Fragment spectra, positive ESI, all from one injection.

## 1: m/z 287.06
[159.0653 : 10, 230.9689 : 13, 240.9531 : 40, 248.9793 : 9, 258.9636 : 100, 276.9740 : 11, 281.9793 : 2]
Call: Likely inorganic or metal-containing ion. Elutes at 0.6 min.

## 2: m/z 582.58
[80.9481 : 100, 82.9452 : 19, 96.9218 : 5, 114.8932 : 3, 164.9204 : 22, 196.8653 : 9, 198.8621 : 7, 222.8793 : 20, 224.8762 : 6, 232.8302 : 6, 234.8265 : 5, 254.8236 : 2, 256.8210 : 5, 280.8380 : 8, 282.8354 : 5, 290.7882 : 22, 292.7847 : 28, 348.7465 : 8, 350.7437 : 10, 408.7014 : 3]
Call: Likely inorganic or metal-containing ion. Elutes at 0.6 min.

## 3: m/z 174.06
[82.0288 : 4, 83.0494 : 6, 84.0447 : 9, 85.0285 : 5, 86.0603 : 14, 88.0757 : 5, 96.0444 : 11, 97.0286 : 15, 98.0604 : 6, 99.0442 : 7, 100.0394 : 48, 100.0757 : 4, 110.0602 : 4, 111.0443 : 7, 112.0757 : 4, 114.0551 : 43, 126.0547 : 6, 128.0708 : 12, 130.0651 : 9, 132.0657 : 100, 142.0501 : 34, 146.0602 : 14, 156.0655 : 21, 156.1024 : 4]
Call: Fragments with one fitting formula: 128.0708 C6H10NO2+, 126.0547 C6H8NO2+, 114.0551 C5H8NO2+, 111.0443 C6H7O2+, 100.0394 C4H6NO2+, 99.0442 C5H7O2+, 98.0604 C5H8NO+, 97.0286 C5H5O2+, 96.0444 C5H6NO+, 88.0757 C4H10NO+, 86.0603 C4H8NO+, 85.0285 C4H5O2+, 84.0447 C4H6NO+, 83.0494 C5H7O+. Elutes at 1.0 min.

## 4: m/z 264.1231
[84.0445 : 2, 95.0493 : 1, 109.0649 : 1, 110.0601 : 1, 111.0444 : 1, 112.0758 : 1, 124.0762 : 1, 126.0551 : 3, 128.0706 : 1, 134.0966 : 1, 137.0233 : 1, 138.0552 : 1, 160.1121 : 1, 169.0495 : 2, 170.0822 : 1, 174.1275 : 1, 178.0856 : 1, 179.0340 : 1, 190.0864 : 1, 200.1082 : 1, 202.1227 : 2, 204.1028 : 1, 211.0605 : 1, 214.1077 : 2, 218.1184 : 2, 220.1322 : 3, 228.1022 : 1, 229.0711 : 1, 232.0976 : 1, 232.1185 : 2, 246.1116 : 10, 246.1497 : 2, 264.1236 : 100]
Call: Fragments with one fitting formula: 174.1275 C12H16N+, 169.0495 C8H9O4+, 160.1121 C11H14N+, 138.0552 C7H8NO2+, 134.0966 C9H12N+, 128.0706 C6H10NO2+, 126.0551 C6H8NO2+, 124.0762 C7H10NO+, 112.0758 C6H10NO+, 111.0444 C6H7O2+, 110.0601 C6H8NO+, 109.0649 C7H9O+, 95.0493 C6H7O+, 84.0445 C4H6NO+. Often a marker: 84.0445 (glutamate or glutamine fragment); isomers are possible. Elutes at 1.5 min.

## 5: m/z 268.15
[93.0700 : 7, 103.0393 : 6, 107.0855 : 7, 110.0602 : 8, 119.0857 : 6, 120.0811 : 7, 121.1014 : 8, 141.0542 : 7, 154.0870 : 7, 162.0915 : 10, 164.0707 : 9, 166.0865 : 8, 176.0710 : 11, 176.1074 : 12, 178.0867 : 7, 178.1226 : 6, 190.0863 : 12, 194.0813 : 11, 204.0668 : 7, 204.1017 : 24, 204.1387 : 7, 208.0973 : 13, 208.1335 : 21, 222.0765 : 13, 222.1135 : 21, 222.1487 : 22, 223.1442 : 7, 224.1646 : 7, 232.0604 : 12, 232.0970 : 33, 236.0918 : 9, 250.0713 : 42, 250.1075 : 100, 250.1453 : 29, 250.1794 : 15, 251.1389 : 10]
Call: Fragments with one fitting formula: 121.1014 C9H13+, 120.0811 C8H10N+, 110.0602 C6H8NO+, 103.0393 C4H7O3+. Elutes at 2.5 min.

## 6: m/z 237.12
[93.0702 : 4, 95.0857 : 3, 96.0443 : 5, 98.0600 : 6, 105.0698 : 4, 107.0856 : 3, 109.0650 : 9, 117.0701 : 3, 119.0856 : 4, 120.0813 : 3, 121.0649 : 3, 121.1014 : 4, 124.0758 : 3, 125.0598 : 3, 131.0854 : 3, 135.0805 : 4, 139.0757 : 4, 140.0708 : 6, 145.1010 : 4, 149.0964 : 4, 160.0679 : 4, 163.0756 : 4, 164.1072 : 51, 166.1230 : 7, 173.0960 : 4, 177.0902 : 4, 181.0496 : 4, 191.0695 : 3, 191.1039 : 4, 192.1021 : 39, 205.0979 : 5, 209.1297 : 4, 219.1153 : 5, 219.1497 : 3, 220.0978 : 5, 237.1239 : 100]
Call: Fragments with one fitting formula: 166.1230 C10H16NO+, 164.1072 C10H14NO+, 140.0708 C7H10NO2+, 139.0757 C8H11O2+, 125.0598 C7H9O2+, 124.0758 C7H10NO+, 109.0650 C7H9O+, 107.0856 C8H11+, 98.0600 C5H8NO+, 96.0443 C5H6NO+, 95.0857 C7H11+, 93.0702 C7H9+. Elutes at 3.7 min.

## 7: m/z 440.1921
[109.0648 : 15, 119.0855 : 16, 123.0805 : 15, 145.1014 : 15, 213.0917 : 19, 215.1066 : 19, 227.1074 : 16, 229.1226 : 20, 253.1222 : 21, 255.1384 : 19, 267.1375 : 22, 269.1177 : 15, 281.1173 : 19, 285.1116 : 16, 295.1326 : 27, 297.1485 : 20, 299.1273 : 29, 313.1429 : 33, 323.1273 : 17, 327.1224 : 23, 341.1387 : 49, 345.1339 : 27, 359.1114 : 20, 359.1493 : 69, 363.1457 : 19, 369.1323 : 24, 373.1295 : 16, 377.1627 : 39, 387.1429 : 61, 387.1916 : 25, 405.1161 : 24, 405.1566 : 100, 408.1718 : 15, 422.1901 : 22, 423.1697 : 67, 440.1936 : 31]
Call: Fragments with one fitting formula: 145.1014 C11H13+, 123.0805 C8H11O+, 119.0855 C9H11+, 109.0648 C7H9O+. Elutes at 4.8 min.

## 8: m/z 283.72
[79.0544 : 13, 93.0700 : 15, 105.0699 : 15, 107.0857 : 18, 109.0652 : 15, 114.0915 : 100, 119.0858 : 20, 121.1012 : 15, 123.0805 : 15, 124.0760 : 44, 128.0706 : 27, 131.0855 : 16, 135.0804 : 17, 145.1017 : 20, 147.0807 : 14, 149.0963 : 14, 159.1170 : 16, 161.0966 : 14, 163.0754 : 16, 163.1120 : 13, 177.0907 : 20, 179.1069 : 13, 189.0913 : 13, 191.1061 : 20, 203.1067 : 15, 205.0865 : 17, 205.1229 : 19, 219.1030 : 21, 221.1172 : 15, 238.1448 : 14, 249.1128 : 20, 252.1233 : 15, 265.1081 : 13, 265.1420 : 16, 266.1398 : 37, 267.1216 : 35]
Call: Fragments with one fitting formula: 79.0544 C6H7+. Elutes at 4.9 min.

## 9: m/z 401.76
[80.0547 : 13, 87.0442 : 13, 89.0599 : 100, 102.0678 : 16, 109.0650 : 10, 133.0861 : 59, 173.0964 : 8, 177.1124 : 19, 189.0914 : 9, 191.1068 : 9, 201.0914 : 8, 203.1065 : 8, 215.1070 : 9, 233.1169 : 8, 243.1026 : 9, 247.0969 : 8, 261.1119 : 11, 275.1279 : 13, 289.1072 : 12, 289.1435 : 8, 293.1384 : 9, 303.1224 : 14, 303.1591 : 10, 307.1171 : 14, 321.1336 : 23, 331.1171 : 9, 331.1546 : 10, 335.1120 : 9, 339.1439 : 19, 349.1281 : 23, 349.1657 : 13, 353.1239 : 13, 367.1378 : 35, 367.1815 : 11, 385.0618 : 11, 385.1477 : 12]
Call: Fragments with one fitting formula: 133.0861 C6H13O3+, 109.0650 C7H9O+, 89.0599 C4H9O2+, 87.0442 C4H7O2+. Often a marker: 133.0861 (polyethylene glycol unit), 89.0599 (polyethylene glycol unit); isomers are possible. Elutes at 5.1 min.

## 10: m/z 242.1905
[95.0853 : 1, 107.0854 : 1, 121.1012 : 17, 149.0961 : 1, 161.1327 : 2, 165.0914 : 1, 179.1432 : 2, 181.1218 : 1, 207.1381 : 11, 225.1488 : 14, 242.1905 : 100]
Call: Fragments with one fitting formula: 161.1327 C12H17+, 121.1012 C9H13+. Elutes at 6.6 min.

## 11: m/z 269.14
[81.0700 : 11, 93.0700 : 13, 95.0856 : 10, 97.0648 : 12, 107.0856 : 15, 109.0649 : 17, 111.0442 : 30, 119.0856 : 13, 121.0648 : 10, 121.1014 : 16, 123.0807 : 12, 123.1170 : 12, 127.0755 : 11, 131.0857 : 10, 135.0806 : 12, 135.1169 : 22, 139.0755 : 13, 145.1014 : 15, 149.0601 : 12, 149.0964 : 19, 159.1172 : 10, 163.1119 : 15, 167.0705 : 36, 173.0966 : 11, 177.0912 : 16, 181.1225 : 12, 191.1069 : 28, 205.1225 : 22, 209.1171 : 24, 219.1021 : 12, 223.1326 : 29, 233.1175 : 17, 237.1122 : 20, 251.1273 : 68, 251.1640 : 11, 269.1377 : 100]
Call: Fragments with one fitting formula: 167.0705 C9H11O3+, 163.1119 C11H15O+, 159.1172 C12H15+, 149.0964 C10H13O+, 145.1014 C11H13+, 139.0755 C8H11O2+, 135.1169 C10H15+, 135.0806 C9H11O+, 131.0857 C10H11+, 127.0755 C7H11O2+, 123.1170 C9H15+, 123.0807 C8H11O+, 121.1014 C9H13+, 121.0648 C8H9O+, 119.0856 C9H11+, 111.0442 C6H7O2+, 109.0649 C7H9O+, 107.0856 C8H11+, 97.0648 C6H9O+, 95.0856 C7H11+, 93.0700 C7H9+, 81.0700 C6H9+. Elutes at 6.6 min.

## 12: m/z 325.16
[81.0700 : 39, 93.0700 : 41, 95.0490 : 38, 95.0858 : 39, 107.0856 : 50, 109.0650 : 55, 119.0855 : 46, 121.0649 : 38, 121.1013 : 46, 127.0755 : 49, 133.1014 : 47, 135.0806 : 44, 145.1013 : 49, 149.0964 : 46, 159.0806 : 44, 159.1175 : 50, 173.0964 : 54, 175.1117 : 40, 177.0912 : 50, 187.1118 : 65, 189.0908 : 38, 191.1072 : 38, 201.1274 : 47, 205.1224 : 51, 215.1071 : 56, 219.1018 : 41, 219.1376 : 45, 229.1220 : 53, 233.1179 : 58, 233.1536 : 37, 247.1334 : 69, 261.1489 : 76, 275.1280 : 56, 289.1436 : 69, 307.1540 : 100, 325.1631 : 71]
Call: Likely calcium adduct ion: CaC12H31NO4S+. Elutes at 6.6 min.

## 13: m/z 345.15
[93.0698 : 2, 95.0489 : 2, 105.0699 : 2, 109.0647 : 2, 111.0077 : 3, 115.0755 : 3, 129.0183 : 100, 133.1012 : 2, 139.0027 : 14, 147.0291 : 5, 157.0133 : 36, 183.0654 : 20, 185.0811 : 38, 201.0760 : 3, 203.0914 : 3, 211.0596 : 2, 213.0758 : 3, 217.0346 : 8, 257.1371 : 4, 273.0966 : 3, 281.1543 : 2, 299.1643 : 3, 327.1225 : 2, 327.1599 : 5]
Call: Fragments with one fitting formula: 157.0133 C6H5O5+, 129.0183 C5H5O4+. Elutes at 7.1 min.

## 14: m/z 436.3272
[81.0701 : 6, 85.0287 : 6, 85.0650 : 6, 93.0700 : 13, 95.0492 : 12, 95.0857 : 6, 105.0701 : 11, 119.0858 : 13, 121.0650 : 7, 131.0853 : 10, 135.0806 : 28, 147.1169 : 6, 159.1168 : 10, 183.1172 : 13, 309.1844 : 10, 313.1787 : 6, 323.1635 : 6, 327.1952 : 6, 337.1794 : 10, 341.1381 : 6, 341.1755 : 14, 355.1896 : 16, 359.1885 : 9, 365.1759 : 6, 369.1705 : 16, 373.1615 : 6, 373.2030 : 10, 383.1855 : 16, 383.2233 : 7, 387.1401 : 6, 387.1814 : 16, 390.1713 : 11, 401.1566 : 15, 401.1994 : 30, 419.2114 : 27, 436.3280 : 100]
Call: Fragments with one fitting formula: 159.1168 C12H15+, 147.1169 C11H15+, 135.0806 C9H11O+, 131.0853 C10H11+, 121.0650 C8H9O+, 119.0858 C9H11+, 105.0701 C8H9+, 95.0857 C7H11+, 95.0492 C6H7O+, 93.0700 C7H9+, 85.0650 C5H9O+, 85.0287 C4H5O2+, 81.0701 C6H9+. Elutes at 7.6 min.

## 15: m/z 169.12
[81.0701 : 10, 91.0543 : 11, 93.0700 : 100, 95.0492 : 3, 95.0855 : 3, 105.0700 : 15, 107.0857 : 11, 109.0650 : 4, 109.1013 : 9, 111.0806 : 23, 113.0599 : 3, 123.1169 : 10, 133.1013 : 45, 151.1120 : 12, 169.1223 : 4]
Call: Fragments with one fitting formula: 111.0806 C7H11O+, 93.0700 C7H9+. Elutes at 7.9 min.

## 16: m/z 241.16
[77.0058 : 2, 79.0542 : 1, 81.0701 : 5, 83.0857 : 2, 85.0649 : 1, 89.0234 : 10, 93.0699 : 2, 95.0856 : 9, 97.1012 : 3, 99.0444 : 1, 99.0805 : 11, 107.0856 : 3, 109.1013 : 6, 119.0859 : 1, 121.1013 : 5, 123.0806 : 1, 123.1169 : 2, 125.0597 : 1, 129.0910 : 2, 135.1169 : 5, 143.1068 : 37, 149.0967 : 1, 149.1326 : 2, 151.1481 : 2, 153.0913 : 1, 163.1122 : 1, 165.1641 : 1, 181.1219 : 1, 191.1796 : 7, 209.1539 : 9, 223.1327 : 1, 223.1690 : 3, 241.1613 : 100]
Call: Fragments with one fitting formula: 135.1169 C10H15+, 121.1013 C9H13+, 109.1013 C8H13+, 107.0856 C8H11+, 97.1012 C7H13+, 95.0856 C7H11+, 93.0699 C7H9+, 83.0857 C6H11+, 81.0701 C6H9+. Elutes at 8.8 min.

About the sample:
Source given for the study: environmental samples
Acquired on: Q Exactive
Study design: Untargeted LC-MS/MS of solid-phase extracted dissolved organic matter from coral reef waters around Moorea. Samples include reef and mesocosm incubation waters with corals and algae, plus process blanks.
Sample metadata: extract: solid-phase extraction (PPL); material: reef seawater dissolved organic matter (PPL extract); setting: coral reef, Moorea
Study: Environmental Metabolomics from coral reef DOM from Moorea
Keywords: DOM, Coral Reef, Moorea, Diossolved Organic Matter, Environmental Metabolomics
